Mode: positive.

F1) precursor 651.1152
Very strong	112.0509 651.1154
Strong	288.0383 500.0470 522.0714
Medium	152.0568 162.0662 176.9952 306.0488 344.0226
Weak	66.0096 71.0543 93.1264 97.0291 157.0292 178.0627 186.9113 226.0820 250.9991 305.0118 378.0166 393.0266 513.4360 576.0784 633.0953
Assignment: Low-mass fragments fit 112.0509 C4H6N3O+, 97.0291 C5H5O2+. It comes off at 0.4 min.

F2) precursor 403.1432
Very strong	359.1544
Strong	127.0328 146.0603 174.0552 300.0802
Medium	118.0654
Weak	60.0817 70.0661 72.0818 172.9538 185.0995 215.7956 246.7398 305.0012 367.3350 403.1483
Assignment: Tentative formulas, best first: C19H23N4O4S+ 0.71. If right, neutral C19H22N4O4S, [M+H]+. Assuming C19H23N4O4S+: peaks explained: 359.1544 C18H23N4O2S+, 300.0802 C15H14N3O2S+, 174.0552 C10H8NO2+, 146.0603 C9H8NO+, 127.0328 C5H7N2S+, 118.0654 C8H8N+, 72.0818 C4H10N+, 70.0661 C4H8N+, 60.0817 C3H10N+. It comes off at 0.6 min.

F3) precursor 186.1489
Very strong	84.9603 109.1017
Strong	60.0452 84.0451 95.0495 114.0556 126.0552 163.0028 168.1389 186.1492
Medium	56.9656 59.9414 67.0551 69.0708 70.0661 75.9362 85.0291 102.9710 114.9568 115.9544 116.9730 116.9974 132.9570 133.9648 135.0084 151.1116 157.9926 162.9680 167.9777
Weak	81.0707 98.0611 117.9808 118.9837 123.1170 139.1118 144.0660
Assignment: The ion is C10H20NO2+. A better scan would help confirm this. It comes off at 1.9 min.

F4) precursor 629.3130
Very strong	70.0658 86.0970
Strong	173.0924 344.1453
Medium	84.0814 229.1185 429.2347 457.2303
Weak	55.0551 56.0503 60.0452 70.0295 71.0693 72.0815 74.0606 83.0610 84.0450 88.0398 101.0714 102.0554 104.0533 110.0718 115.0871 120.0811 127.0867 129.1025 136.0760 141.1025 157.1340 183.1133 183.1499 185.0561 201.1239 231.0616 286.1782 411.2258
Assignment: C27H45N6O11+; most likely C27H44N6O11 as [M+H]+. No structure assigned. Estimated probability 0.88. It comes off at 2.3 min.
Peak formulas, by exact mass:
- 70.0658 = C4H8N+
- 72.0815 = C4H10N+
- 84.0450 = C4H6NO+
- 84.0814 = C5H10N+
- 86.0970 = C5H12N+
- 110.0718 = C5H8N3+
- 129.1025 = C6H13N2O+
- 173.0924 = C7H13N2O3+
- 183.1133 = C9H15N2O2+
- 201.1239 = C9H17N2O3+
- 229.1185 = C10H17N2O4+
- 457.2303 = C20H33N4O8+ (loss of C7H12N2O3)

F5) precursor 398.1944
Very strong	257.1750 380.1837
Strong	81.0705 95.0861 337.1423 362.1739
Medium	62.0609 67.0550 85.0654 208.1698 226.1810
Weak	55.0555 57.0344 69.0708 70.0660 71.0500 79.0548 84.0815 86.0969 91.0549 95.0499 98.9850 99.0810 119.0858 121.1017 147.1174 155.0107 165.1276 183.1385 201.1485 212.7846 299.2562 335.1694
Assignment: Low-mass fragments fit 95.0861 C7H11+, 91.0549 C7H7+, 85.0654 C5H9O+, 81.0705 C6H9+, 71.0500 C4H7O+, 69.0708 C5H9+, 67.0550 C5H7+, 62.0609 C2H8NO+, 57.0344 C3H5O+. Tentative formulas, best first: C21H29NNaO5+ 0.16. It comes off at 2.5 min.

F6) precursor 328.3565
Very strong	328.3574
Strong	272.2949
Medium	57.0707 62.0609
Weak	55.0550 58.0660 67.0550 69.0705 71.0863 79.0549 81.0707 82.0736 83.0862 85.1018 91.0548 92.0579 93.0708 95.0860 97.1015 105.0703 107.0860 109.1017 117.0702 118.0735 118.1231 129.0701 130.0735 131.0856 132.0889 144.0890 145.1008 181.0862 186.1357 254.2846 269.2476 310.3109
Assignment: Tentative composition C21H46NO+. Possibly formed in the source. Estimated probability 0.67. It comes off at 3.0 min.
Peak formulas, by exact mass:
- 55.0550 = C4H7+
- 57.0707 = C4H9+
- 62.0609 = C2H8NO+
- 67.0550 = C5H7+
- 69.0705 = C5H9+
- 71.0863 = C5H11+
- 81.0707 = C6H9+
- 85.1018 = C6H13+
- 95.0860 = C7H11+
- 118.1231 = C6H16NO+
- 254.2846 = C17H36N+ (loss of C4H10O)
- 272.2949 = C17H38NO+ (loss of C4H8)
- 328.3574 = C21H46NO+ (precursor)

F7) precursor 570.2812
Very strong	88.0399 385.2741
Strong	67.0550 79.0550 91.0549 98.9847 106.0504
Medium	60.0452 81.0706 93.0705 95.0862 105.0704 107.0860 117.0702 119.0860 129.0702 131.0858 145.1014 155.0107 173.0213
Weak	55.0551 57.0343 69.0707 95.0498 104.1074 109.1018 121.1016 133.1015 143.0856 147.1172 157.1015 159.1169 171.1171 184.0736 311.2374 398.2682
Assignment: Probably LPS 22:6, C28H44NO9P, as [M+H]+. Estimated probability 0.85. It comes off at 3.1 min.
Peak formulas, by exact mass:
- 55.0551 = C4H7+
- 57.0343 = C3H5O+
- 60.0452 = C2H6NO+
- 67.0550 = C5H7+
- 69.0707 = C5H9+
- 79.0550 = C6H7+
- 81.0706 = C6H9+
- 88.0399 = C3H6NO2+
- 91.0549 = C7H7+
- 93.0705 = C7H9+
- 95.0498 = C6H7O+
- 95.0862 = C7H11+
- 98.9847 = H4O4P+
- 104.1074 = C5H14NO+
- 105.0704 = C8H9+
- 106.0504 = C3H8NO3+
- 107.0860 = C8H11+
- 109.1018 = C8H13+
- 117.0702 = C9H9+
- 119.0860 = C9H11+
- 121.1016 = C9H13+
- 129.0702 = C10H9+
- 131.0858 = C10H11+
- 133.1015 = C10H13+
- 143.0856 = C11H11+
- 145.1014 = C11H13+
- 147.1172 = C11H15+
- 155.0107 = C3H8O5P+
- 157.1015 = C12H13+
- 159.1169 = C12H15+
- 171.1171 = C13H15+
- 173.0213 = C3H10O6P+
- 184.0736 = C5H15NO4P+

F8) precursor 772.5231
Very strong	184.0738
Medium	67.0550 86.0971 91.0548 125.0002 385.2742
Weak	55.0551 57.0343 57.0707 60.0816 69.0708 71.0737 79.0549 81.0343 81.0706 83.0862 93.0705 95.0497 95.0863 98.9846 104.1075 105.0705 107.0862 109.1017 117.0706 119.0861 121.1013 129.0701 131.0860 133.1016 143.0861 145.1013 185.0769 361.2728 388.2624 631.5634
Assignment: Low-mass fragments fit 105.0705 C8H9+, 95.0863 C7H11+, 93.0705 C7H9+, 91.0548 C7H7+, 86.0971 C5H12N+, 81.0706 C6H9+, 79.0549 C6H7+, 67.0550 C5H7+, 60.0816 C3H10N+. It comes off at 3.8 min.

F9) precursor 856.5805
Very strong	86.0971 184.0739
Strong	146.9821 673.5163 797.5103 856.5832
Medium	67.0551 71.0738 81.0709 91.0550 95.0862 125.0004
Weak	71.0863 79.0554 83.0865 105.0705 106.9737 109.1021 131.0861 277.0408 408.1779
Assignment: Tentative composition C48H84NNaO8P+. Class: Glycerophospholipids. Estimated probability 0.59. It comes off at 4.0 min.
Peak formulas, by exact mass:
- 67.0551 = C5H7+
- 71.0863 = C5H11+
- 79.0554 = C6H7+
- 81.0709 = C6H9+
- 83.0865 = C6H11+
- 86.0971 = C5H12N+
- 91.0550 = C7H7+
- 95.0862 = C7H11+
- 105.0705 = C8H9+
- 106.9737 = C3NaO3+
- 109.1021 = C8H13+
- 131.0861 = C10H11+
- 146.9821 = C2H5NaO4P+
- 797.5103 = C45H75NaO8P+ (loss of C3H9N)
- 856.5832 = C48H84NNaO8P+ (precursor)

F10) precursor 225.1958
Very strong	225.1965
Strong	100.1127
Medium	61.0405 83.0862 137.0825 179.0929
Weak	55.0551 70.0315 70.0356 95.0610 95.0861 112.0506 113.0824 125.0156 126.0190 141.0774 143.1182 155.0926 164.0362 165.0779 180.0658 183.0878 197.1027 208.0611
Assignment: [M+H]+ of C13H24N2O: Dicyclohexylurea, O=C(NC1CCCCC1)NC1CCCCC1. It comes off at 5.2 min.

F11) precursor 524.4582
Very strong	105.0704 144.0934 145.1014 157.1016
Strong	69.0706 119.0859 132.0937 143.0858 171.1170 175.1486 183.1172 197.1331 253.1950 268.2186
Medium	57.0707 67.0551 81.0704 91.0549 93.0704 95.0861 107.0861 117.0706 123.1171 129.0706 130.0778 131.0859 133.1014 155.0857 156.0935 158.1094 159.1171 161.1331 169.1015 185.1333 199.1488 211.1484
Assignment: Low-mass fragments fit 171.1170 C13H15+, 169.1015 C13H13+, 161.1331 C12H17+, 159.1171 C12H15+, 157.1016 C12H13+, 155.0857 C12H11+, 145.1014 C11H13+, 143.0858 C11H11+, 133.1014 C10H13+, 131.0859 C10H11+, 129.0706 C10H9+, 123.1171 C9H15+, 119.0859 C9H11+, 117.0706 C9H9+, 107.0861 C8H11+, 105.0704 C8H9+, 95.0861 C7H11+, 93.0704 C7H9+, 91.0549 C7H7+, 81.0704 C6H9+, 69.0706 C5H9+, 67.0551 C5H7+, 57.0707 C4H9+. It comes off at 5.3 min.

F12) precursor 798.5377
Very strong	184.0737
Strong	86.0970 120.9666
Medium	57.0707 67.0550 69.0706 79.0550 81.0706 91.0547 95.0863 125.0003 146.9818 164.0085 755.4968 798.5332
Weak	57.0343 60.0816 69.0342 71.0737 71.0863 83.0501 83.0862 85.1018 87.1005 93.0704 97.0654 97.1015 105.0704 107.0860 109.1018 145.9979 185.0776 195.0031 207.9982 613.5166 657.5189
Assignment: Tentative composition C45H78NNaO7P+. This ion alone may not settle the call. Estimated probability 0.69. It comes off at 5.6 min.
Peak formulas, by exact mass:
- 57.0707 = C4H9+
- 60.0816 = C3H10N+
- 67.0550 = C5H7+
- 69.0342 = C4H5O+
- 69.0706 = C5H9+
- 71.0863 = C5H11+
- 79.0550 = C6H7+
- 81.0706 = C6H9+
- 83.0862 = C6H11+
- 85.1018 = C6H13+
- 86.0970 = C5H12N+
- 91.0547 = C7H7+
- 93.0704 = C7H9+
- 95.0863 = C7H11+
- 105.0704 = C8H9+
- 107.0860 = C8H11+
- 145.9979 = C2H6NNaO3P+
- 146.9818 = C2H5NaO4P+
- 164.0085 = C2H8NNaO4P+
- 195.0031 = C3H9NaO6P+
- 207.9982 = C3H8NNaO6P+

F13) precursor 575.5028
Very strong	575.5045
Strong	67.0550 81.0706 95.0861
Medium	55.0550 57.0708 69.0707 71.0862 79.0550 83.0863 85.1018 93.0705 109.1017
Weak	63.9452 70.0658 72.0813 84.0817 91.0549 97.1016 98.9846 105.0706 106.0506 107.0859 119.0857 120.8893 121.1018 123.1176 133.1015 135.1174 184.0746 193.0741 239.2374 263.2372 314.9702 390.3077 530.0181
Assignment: Low-mass fragments fit 135.1174 C10H15+, 133.1015 C10H13+, 123.1176 C9H15+, 121.1018 C9H13+, 119.0857 C9H11+, 109.1017 C8H13+, 107.0859 C8H11+, 106.0506 C3H8NO3+, 105.0706 C8H9+, 97.1016 C7H13+, 95.0861 C7H11+, 93.0705 C7H9+, 91.0549 C7H7+, 85.1018 C6H13+, 84.0817 C5H10N+, 83.0863 C6H11+, 81.0706 C6H9+, 79.0550 C6H7+, 72.0813 C4H10N+, 71.0862 C5H11+, 70.0658 C4H8N+, 69.0707 C5H9+, 67.0550 C5H7+, 57.0708 C4H9+, 55.0550 C4H7+. It comes off at 5.8 min.

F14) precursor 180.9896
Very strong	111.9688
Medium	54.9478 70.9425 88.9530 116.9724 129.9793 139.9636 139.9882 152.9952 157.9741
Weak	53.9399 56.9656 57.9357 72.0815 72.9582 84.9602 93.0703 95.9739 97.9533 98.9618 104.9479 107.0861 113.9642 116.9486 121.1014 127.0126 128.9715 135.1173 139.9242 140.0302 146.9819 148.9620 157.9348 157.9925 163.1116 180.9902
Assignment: Reads as inorganic or metal-containing ion. Estimated probability 0.80. It comes off at 6.0 min.

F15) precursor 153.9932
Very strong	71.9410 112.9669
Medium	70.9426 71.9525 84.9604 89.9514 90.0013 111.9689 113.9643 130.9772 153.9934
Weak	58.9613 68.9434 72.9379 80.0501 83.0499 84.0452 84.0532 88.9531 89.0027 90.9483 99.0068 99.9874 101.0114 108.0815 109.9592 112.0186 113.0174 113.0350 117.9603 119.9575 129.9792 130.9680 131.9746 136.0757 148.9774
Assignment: Reads as inorganic or metal-containing ion. Estimated probability 0.80. It comes off at 6.0 min.

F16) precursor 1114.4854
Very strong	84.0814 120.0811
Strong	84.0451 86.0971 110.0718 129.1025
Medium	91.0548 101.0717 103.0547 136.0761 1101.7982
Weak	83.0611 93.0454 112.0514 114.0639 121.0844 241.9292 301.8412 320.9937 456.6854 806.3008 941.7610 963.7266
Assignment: Low-mass fragments fit 136.0761 C8H10NO+, 120.0811 C8H10N+, 110.0718 C5H8N3+, 103.0547 C8H7+, 101.0717 C4H9N2O+, 93.0454 C5H5N2+, 91.0548 C7H7+, 86.0971 C5H12N+, 84.0814 C5H10N+, 84.0451 C4H6NO+, 83.0611 C4H7N2+. It comes off at 6.1 min.

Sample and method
Source: Mus musculus
Instrument: Q Exactive Plus
Preparation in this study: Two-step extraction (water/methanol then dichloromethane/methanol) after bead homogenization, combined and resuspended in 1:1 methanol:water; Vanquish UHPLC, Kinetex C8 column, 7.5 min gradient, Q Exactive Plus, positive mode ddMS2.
Sample: extract: methanol-water then dichloromethane-methanol; latitude and longitude as deposited: 35.19 N, 97.44 W; method: C8 reverse phase, positive polarity, ddMS2, Q Exactive Plus; health: healthy; material: lung tissue; treatment: uninfected control
Project: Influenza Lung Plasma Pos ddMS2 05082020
